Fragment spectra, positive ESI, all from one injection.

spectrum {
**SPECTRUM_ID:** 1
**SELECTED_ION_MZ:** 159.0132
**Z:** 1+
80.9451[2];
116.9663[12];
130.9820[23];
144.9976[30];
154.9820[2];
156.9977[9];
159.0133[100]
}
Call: Reads as inorganic or metal-containing ion. A better scan would help confirm this. Estimated probability 0.78. Retention 363 s.

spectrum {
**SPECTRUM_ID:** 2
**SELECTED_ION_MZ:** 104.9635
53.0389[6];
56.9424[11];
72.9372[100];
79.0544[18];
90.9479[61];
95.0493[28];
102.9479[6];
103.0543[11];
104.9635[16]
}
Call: Probably not a sample metabolite as such: iron adduct ion, FeCH5O2+. Estimated probability 0.97. Retention 362 s.

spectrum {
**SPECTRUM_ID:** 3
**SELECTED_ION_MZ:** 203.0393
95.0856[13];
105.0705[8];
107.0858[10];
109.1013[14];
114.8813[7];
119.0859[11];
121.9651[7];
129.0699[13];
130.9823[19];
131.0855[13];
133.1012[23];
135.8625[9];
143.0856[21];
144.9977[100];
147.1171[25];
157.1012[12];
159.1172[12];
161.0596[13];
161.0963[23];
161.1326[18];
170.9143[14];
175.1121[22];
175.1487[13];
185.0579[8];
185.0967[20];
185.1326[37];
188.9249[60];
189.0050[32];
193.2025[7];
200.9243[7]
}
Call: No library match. Formula: undetermined. Small ions: 129.0699 C10H9+, 107.0858 C8H11+, 105.0705 C8H9+. Retention 363 s.

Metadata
Mass spectrometer: Q Exactive HF
Study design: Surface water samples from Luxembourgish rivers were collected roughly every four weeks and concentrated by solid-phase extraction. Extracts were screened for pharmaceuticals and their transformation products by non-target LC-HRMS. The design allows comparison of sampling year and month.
Sample metadata: setting: river, Luxembourg monitoring; extract: solid-phase extraction (HLB disk), acetonitrile/water 10:90; material: river surface water; method: LC-HRMS Q Exactive HF, positive mode
Dataset: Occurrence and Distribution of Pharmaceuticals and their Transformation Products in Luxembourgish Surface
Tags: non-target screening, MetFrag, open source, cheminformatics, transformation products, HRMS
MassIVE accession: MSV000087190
